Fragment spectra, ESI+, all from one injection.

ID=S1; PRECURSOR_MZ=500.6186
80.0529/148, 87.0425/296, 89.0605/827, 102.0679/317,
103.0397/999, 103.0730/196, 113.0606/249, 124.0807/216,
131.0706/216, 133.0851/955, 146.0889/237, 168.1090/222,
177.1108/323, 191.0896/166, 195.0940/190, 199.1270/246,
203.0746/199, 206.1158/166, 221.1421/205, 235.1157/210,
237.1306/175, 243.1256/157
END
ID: Low-mass fragments fit 131.0706 C6H11O3+, 103.0397 C4H7O3+, 89.0605 C4H9O2+. Retention time: 229 s.

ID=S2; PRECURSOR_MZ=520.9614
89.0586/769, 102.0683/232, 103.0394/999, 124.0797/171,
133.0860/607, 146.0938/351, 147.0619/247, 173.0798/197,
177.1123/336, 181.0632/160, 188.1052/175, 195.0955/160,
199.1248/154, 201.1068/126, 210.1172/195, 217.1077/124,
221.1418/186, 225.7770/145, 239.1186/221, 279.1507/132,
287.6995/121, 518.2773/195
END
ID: Low-mass fragments fit 133.0860 C6H13O3+, 103.0394 C4H7O3+, 89.0586 C4H9O2+. Retention time: 230 s.

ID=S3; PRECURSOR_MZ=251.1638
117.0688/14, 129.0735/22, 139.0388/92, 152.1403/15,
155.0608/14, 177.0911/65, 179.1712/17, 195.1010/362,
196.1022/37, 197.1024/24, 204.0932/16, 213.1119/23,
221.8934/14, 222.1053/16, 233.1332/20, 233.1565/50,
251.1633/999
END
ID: Losses from the precursor: C4H8 to 195.1010. Tentatively 3,5-Di-Tert-Butyl-4-Hydroxybenzoic Acid, CC(C)(C)c1cc(C(=O)O)cc(C(C)(C)C)c1O (C15H22O3, [M+H]+). Class: Benzene and substituted derivatives. This scan alone may not settle the call. Retention time: 314 s.
Chance of each structure for C15H22O3 [M+H]+: 3,5-Di-Tert-Butyl-4-Hydroxybenzoic Acid, CC(C)(C)c1cc(C(=O)O)cc(C(C)(C)C)c1O, p=67% | something else, p=33%

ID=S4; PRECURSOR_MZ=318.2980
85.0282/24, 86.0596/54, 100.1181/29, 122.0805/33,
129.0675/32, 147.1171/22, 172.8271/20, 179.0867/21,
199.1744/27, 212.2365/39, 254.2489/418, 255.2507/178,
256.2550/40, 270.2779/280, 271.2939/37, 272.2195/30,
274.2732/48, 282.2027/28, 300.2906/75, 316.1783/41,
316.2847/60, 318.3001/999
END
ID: Tentative composition C18H40NO3+. This scan alone may not settle the call. Retention time: 361 s.

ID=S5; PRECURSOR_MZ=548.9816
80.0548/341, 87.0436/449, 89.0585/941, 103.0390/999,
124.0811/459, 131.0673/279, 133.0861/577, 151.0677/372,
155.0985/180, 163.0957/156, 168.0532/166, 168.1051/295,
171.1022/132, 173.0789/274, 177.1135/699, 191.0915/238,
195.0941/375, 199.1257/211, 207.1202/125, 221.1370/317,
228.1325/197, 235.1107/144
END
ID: Low-mass fragments fit 171.1022 C9H15O3+, 133.0861 C6H13O3+, 103.0390 C4H7O3+, 89.0585 C4H9O2+, 87.0436 C4H7O2+. Retention time: 232 s.

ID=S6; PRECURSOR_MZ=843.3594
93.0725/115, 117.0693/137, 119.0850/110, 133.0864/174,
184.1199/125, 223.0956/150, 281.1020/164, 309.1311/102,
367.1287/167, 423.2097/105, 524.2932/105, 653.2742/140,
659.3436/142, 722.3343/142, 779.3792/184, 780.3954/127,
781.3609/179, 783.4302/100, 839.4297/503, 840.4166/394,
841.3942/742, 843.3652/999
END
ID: Low-mass fragments fit 133.0864 C6H13O3+, 119.0850 C9H11+, 117.0693 C9H9+. Retention time: 356 s.

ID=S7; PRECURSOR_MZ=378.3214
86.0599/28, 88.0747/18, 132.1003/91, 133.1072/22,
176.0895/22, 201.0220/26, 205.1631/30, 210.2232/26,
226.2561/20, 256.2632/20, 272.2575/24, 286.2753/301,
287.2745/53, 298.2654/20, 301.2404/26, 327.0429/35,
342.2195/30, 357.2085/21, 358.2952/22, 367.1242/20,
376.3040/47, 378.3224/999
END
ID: Low-mass fragments fit 88.0747 C4H10NO+, 86.0599 C4H8NO+. Retention time: 291 s.

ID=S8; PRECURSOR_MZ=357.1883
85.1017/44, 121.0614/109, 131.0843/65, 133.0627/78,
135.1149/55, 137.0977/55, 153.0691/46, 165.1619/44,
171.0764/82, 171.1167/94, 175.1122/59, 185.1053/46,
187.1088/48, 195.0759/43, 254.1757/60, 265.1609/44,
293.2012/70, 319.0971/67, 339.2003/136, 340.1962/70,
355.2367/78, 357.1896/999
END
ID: Composition C16H30NaO7+; not identified further. This scan alone may not settle the call. Retention time: 248 s.

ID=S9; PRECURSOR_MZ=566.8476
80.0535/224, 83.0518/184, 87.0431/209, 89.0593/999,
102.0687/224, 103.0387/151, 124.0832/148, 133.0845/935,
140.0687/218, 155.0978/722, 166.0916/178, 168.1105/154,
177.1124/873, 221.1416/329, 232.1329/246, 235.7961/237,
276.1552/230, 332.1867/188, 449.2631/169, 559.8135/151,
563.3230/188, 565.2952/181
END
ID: Low-mass fragments fit 103.0387 C4H7O3+, 89.0593 C4H9O2+, 87.0431 C4H7O2+. Retention time: 245 s.

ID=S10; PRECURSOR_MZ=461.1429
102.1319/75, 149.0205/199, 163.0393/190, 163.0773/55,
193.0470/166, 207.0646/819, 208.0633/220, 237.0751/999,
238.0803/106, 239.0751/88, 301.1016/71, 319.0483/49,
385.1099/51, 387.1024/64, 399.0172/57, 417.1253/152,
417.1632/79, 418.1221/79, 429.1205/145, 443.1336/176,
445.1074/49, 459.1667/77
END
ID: Losses from the precursor: H2O to 443.1336. Tentative composition C23H25O10+. This scan alone may not settle the call. Retention time: 278 s.

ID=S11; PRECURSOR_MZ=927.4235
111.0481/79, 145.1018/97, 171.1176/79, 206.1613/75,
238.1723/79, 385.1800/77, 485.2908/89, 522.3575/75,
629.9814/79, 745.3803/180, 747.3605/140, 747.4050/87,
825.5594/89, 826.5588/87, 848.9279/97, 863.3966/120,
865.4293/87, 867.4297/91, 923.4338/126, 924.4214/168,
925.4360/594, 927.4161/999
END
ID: Losses from the precursor: C6H12O6 to 747.3605. Low-mass fragments fit 171.1176 C13H15+, 145.1018 C11H13+. Retention time: 357 s.

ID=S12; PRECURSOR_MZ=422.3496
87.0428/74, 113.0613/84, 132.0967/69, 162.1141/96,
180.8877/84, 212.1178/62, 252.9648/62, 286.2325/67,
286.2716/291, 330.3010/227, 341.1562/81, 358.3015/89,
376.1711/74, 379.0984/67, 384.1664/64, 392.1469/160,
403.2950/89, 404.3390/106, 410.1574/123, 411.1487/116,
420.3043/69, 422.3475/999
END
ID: Losses from the precursor: H2O to 404.3390. Retention time: 296 s.

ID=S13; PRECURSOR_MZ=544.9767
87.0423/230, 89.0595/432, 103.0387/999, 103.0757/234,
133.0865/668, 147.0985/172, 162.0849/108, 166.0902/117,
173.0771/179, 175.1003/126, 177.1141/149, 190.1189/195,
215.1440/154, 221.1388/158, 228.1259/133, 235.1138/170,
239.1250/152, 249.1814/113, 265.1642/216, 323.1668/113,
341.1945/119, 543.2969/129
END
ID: Low-mass fragments fit 133.0865 C6H13O3+, 103.0757 C5H11O2+, 103.0387 C4H7O3+, 89.0595 C4H9O2+. Retention time: 233 s.

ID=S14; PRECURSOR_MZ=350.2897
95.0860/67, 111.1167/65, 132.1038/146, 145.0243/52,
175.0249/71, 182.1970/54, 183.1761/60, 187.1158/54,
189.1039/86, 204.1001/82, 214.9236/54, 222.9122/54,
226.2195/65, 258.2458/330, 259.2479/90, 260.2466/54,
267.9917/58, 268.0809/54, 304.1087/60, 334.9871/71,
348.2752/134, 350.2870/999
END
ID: Low-mass fragments fit 111.1167 C8H15+, 95.0860 C7H11+. Retention time: 255 s.

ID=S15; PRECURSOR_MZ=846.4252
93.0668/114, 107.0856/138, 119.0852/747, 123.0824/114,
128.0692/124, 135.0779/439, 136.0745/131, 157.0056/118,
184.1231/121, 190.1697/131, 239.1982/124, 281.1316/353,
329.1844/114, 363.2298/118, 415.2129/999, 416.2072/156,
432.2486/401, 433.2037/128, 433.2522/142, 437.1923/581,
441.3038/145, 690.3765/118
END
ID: Low-mass fragments fit 119.0852 C9H11+, 107.0856 C8H11+. Retention time: 312 s.

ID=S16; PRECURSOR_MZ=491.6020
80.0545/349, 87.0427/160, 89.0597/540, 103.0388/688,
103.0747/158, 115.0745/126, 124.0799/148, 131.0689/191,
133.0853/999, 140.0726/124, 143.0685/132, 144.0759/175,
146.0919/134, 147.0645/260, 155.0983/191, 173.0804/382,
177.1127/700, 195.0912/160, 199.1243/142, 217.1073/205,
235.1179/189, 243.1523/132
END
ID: Low-mass fragments fit 144.0759 C5H10N3O2+, 103.0388 C4H7O3+, 89.0597 C4H9O2+. Retention time: 227 s.

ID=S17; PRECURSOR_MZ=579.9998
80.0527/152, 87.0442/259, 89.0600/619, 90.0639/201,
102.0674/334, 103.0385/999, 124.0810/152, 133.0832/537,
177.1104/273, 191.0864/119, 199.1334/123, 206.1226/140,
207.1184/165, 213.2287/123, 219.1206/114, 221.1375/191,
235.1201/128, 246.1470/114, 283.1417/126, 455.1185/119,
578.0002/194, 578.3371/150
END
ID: Low-mass fragments fit 103.0385 C4H7O3+, 89.0600 C4H9O2+, 87.0442 C4H7O2+. Retention time: 235 s.

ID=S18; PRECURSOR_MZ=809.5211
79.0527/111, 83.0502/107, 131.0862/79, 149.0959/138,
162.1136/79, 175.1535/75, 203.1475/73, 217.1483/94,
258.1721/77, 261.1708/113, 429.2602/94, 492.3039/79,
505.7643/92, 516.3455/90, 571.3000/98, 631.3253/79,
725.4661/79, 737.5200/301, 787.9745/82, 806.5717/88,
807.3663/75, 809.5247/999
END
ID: Low-mass fragments fit 131.0862 C10H11+. Retention time: 347 s.

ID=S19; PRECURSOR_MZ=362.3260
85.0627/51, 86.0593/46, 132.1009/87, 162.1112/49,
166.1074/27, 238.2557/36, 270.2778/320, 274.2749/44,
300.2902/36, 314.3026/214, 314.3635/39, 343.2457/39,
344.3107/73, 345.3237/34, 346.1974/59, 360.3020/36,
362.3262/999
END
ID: Tentative composition C20H44NO4+. Retention time: 332 s.
Chance of each structure for C20H43NO4 [M+H]+: CC(C)CCCCCCCCCCCN(CC(O)CO)CC(O)CO, p=12% | 3-[2,3-dihydroxypropyl(tetradecyl)amino]propane-1,2-diol, CCCCCCCCCCCCCCN(CC(O)CO)CC(O)CO, p=10% | N,N-bis(2-hydroxyethyl)-3-tridecoxypropan-1-amine oxide, CCCCCCCCCCCCCOCCC[N+]([O-])(CCO)CCO, p=9% | CC(C)CCCCCCCCCCOCCC[N+]([O-])(CCO)CCO, p=4% | something else, p=65%

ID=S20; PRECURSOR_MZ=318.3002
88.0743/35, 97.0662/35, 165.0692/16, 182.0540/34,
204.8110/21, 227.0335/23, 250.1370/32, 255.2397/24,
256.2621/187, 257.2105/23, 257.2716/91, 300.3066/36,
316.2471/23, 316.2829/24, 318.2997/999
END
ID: Likely formula C18H39NO3 ([M+H]+, ion C18H40NO3+). Retention time: 292 s.

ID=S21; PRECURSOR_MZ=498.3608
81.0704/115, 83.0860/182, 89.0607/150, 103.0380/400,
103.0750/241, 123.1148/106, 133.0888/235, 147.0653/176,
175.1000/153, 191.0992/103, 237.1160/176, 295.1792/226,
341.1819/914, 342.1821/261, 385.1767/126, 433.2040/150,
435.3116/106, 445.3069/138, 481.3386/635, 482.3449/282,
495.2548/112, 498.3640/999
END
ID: Tentative composition C24H52NO9+. This scan alone may not settle the call. Retention time: 355 s.

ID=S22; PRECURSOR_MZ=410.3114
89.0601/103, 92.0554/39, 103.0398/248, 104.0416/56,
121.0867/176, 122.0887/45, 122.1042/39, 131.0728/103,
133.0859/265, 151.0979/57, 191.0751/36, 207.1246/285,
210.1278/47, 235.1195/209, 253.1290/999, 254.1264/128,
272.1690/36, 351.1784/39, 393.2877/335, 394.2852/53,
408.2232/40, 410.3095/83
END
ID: Composition C20H44NO7+; not identified further. Class: Carboxylic acids and derivatives. This scan alone may not settle the call. Retention time: 352 s.

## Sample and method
Organism or sample type: Homo sapiens
MS platform: maXis
Study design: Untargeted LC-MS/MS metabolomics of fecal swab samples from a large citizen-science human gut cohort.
Material: feces
Clinical group: unhealthy (not otherwise specified)
Extract: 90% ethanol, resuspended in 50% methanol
Data set: AmericanGut3K dataset
